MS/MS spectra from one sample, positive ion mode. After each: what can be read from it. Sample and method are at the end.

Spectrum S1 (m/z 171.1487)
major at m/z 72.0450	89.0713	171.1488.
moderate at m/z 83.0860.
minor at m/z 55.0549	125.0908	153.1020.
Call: C9H19N2O+; most likely C9H18N2O as [M+H]+. No structure assigned. Retention 12.0 min.
Peak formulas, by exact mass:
- m/z 55.0549 C4H7+
- m/z 72.0450 C3H6NO+ (loss of C6H13N)
- m/z 83.0860 C6H11+ (loss of C3H8N2O)
- m/z 89.0713 C3H9N2O+ (loss of C6H10)
- m/z 171.1488 C9H19N2O+ (precursor)
Structure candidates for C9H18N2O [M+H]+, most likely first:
- 3-Cyclohexyl-1,1-dimethylurea, CN(C)C(=O)NC1CCCCC1 (0.28)
- none of these (0.72)

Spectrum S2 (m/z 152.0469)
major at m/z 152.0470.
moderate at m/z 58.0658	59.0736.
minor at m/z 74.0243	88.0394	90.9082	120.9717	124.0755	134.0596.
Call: Small ions: 74.0243 C2H4NO2+. No formula scored well. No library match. Retention 12.5 min.

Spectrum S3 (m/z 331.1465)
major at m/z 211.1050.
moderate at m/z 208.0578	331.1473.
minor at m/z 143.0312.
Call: Ion formula probably C12H24N2NaO7+. Retention 12.5 min.
Peak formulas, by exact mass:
- m/z 143.0312 C4H8NaO4+
- m/z 211.1050 C8H16N2NaO3+
- m/z 331.1473 C12H24N2NaO7+ (precursor)
Structure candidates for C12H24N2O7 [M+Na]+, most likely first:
- NCCOCCOCC(=O)NCCOCCOCC(=O)O (0.12)
- NC(CCCCNC(C=O)C(O)C(O)C(O)CO)C(=O)O (0.04)
- none of these (0.84)

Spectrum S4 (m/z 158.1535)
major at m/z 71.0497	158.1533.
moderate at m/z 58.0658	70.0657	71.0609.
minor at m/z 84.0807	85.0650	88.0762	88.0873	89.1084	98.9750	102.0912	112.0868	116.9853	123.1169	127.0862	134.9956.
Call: Ion formula probably C9H20NO+. The call may need more than this one scan. Retention 12.6 min.
Peak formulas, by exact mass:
- m/z 58.0658 C3H8N+
- m/z 70.0657 C4H8N+ (loss of C5H12O)
- m/z 71.0497 C4H7O+ (loss of C5H13N)
- m/z 88.0762 C4H10NO+ (loss of C5H10)
- m/z 102.0912 C5H12NO+ (loss of C4H8)
- m/z 123.1169 C9H15+ (loss of H2O + NH3)
- m/z 158.1533 C9H20NO+ (precursor)
Structure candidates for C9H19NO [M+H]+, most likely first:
- 2,2,6,6-Tetramethyl-4-piperidinol, CC1(C)CC(O)CC(C)(C)N1 (0.48)
- none of these (0.52)

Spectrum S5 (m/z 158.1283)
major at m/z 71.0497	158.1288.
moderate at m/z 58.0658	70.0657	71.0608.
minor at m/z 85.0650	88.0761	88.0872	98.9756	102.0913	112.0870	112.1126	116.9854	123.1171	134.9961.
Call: C7H16N3O+; most likely C7H15N3O as [M+H]+. No structure assigned. Retention 12.6 min.
Peak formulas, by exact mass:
- m/z 58.0658 C3H8N+
- m/z 70.0657 C4H8N+ (loss of C3H8N2O)
- m/z 71.0497 C4H7O+ (loss of C3H9N3)
- m/z 71.0608 C3H7N2+ (loss of C4H9NO)
- m/z 85.0650 C5H9O+ (loss of C2H7N3)
- m/z 88.0761 C4H10NO+ (loss of C3H6N2)
- m/z 88.0872 C3H10N3+ (loss of C4H6O)
- m/z 102.0913 C5H12NO+ (loss of C2H4N2)
- m/z 112.0870 C5H10N3+ (loss of C2H6O)
- m/z 158.1288 C7H16N3O+ (precursor)

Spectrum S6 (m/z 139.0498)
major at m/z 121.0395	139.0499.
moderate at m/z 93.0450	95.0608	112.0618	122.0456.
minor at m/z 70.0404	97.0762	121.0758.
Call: [M+H]+ of C6H6N2O2; best candidate, uncertain: Urocanic acid, O=C(O)C=Cc1cnc[nH]1. Retention 12.7 min.
Peak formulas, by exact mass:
- m/z 93.0450 C5H5N2+ (loss of CH2O2)
- m/z 95.0608 C5H7N2+ (loss of CO2)
- m/z 121.0395 C6H5N2O+ (loss of H2O)
- m/z 139.0499 C6H7N2O2+ (precursor)
Structure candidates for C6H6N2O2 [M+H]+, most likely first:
- Urocanic acid, O=C(O)C=Cc1cnc[nH]1 (0.65)
- none of these (0.35)

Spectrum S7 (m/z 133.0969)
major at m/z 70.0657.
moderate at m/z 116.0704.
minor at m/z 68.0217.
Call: C5H13N2O2+; most likely C5H12N2O2 as [M+H]+. No structure assigned. Likely class: Carboxylic acids and derivatives. Retention 13.3 min.
Peak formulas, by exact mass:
- m/z 70.0657 C4H8N+ (loss of CH5NO2)
- m/z 116.0704 C5H10NO2+ (loss of NH3)
Structure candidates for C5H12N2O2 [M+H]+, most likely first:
- Ornithine, NCCCC(N)C(=O)O (0.27)
- none of these (0.73)

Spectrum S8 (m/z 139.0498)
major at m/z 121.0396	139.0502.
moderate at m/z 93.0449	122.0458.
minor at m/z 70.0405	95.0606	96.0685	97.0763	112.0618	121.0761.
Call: [M+H]+ of C6H6N2O2; best candidate, uncertain: Urocanic acid, O=C(O)C=Cc1cnc[nH]1. Retention 13.6 min.
Peak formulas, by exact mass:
- m/z 93.0449 C5H5N2+ (loss of CH2O2)
- m/z 95.0606 C5H7N2+ (loss of CO2)
- m/z 121.0396 C6H5N2O+ (loss of H2O)
- m/z 139.0502 C6H7N2O2+ (precursor)
Structure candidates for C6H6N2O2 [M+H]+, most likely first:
- Urocanic acid, O=C(O)C=Cc1cnc[nH]1 (0.65)
- none of these (0.35)

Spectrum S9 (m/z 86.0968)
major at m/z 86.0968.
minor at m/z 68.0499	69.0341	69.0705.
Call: Ion formula probably C5H12N+. Retention 13.7 min.
Peak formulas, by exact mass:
- m/z 69.0705 C5H9+ (loss of NH3)
- m/z 86.0968 C5H12N+ (precursor)

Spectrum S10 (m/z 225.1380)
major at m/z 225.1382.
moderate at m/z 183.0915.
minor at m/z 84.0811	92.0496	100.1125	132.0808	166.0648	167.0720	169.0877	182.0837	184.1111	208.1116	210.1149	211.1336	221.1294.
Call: C15H17N2+; most likely C15H16N2 as [M+H]+. No structure assigned. Retention 13.9 min.
Peak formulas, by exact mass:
- m/z 84.0811 C5H10N+
- m/z 92.0496 C6H6N+
- m/z 132.0808 C9H10N+ (loss of C6H7N)
- m/z 166.0648 C12H8N+ (loss of C3H9N)
- m/z 167.0720 C12H9N+•
- m/z 169.0877 C12H11N+•
- m/z 183.0915 C12H11N2+ (loss of C3H6)
- m/z 208.1116 C15H14N+ (loss of NH3)
- m/z 210.1149 C14H14N2+•
- m/z 225.1382 C15H17N2+ (precursor)

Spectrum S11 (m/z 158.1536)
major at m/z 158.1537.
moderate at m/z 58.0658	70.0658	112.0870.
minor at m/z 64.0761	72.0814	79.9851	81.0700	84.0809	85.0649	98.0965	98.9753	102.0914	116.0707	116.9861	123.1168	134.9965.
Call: C9H20NO+; most likely C9H19NO as [M+H]+. No structure assigned. Retention 13.9 min.
Peak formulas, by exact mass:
- m/z 58.0658 C3H8N+
- m/z 70.0658 C4H8N+ (loss of C5H12O)
- m/z 72.0814 C4H10N+ (loss of C5H10O)
- m/z 81.0700 C6H9+ (loss of C3H11NO)
- m/z 84.0809 C5H10N+ (loss of C4H10O)
- m/z 85.0649 C5H9O+ (loss of C4H11N)
- m/z 98.0965 C6H12N+ (loss of C3H8O)
- m/z 102.0914 C5H12NO+ (loss of C4H8)
- m/z 123.1168 C9H15+ (loss of H2O + NH3)
- m/z 158.1537 C9H20NO+ (precursor)
Structure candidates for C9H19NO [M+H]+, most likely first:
- 2,2,6,6-Tetramethyl-4-piperidinol, CC1(C)CC(O)CC(C)(C)N1 (0.23)
- none of these (0.77)

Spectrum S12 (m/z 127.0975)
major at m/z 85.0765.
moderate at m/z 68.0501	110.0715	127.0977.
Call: C5H11N4+; most likely C5H10N4 as [M+H]+. No structure assigned. Likely class: Organonitrogen compounds. Retention 14.0 min.
Peak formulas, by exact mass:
- m/z 68.0501 C4H6N+ (loss of CH5N3)
- m/z 85.0765 C4H9N2+ (loss of CH2N2)
- m/z 110.0715 C5H8N3+ (loss of NH3)
- m/z 127.0977 C5H11N4+ (precursor)
Structure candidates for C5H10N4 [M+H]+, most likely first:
- 2-(3-cyanopropyl)guanidine, N#CCCCN=C(N)N (0.49)
- 5,6-dihydro-1H-pyridazine-2-carboximidamide, N=C(N)N1C=CCCN1 (0.04)
- none of these (0.47)

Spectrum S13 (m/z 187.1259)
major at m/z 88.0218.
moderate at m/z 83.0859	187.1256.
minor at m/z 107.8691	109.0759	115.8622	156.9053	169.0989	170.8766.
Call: C9H19N2S+; most likely C9H18N2S as [M+H]+. No structure assigned. Retention 14.0 min.
Peak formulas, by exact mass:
- m/z 83.0859 C6H11+
- m/z 88.0218 C3H6NS+ (loss of C6H13N)
- m/z 109.0759 C6H9N2+ (loss of C3H10S)
- m/z 187.1256 C9H19N2S+ (precursor)
Structure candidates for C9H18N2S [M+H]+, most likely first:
- 3-cyclohexyl-1,1-dimethylthiourea, CN(C)C(=S)NC1CCCCC1 (0.07)
- 3-butyl-2,3,6,7-tetrahydro-1,4-thiazepin-5-amine, CCCCC1CSCCC(N)=N1 (0.05)
- CSCC(N)=NC1CCCCC1 (in silico) (0.04)
- none of these (0.84)

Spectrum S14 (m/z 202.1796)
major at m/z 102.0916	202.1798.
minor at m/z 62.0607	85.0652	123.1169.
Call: [M+H]+ of C11H23NO2; a weak lead is 4-Hydroxy-1-(2-hydroxyethyl)-2,2,6,6-tetramethylpiperidine, CC1(C)CC(O)CC(C)(C)N1CCO or something close to it. Likely class: Piperidines. Retention 14.2 min.
Peak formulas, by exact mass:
- m/z 62.0607 C2H8NO+
- m/z 85.0652 C5H9O+
- m/z 102.0916 C5H12NO+
- m/z 202.1798 C11H24NO2+ (precursor)
Structure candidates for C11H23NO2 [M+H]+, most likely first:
- 4-Hydroxy-1-(2-hydroxyethyl)-2,2,6,6-tetramethylpiperidine, CC1(C)CC(O)CC(C)(C)N1CCO (0.39)
- 1-(2-hydroxyethyl)-2,2,5,6-tetramethylpiperidin-4-ol, CC1C(O)CC(C)(C)N(CCO)C1C (0.04)
- 1-(2-hydroxyethyl)-2,2,5,5-tetramethylpiperidin-4-ol, CC1(C)CN(CCO)C(C)(C)CC1O (0.04)
- none of these (0.53)

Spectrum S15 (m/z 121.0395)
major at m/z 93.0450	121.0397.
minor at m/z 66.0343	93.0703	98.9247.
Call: C6H5N2O+; most likely C6H4N2O as [M+H]+. No structure assigned. Retention 14.4 min.
Peak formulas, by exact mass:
- m/z 66.0343 C4H4N+ (loss of C2HNO)
- m/z 93.0450 C5H5N2+ (loss of CO)
- m/z 121.0397 C6H5N2O+ (precursor)

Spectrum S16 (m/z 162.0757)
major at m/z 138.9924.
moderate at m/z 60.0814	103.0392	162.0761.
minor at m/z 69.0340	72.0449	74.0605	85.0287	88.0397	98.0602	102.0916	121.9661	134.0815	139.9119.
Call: Ion formula C6H12NO4+; adduct and structure open. Retention 14.6 min.

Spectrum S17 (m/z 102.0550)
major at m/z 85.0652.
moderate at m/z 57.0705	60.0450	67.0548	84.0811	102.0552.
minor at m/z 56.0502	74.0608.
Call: Ion formula C4H8NO2+; adduct and structure open. Much of the strong signal is not assigned to this ion. Retention 14.8 min.

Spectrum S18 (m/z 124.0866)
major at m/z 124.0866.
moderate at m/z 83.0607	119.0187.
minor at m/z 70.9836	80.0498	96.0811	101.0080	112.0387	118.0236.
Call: Small ions: 96.0811 C6H10N+, 83.0607 C4H7N2+, 80.0498 C5H6N+. No formula scored well. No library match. Retention 15.0 min.

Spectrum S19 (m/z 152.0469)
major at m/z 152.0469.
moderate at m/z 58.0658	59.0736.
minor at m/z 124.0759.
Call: Small ions: 58.0658 C3H8N+. Ranked ion formulas (unconfirmed): C4H11NO3P+ (79% of fragment height). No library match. Retention 15.2 min.

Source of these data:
Sample origin: Homo sapiens
Acquired on: Q-Exactive HF
Study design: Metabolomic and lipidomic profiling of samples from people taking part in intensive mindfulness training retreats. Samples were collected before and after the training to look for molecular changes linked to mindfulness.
Treatment: before mindfulness training (control)
Time: before training
Data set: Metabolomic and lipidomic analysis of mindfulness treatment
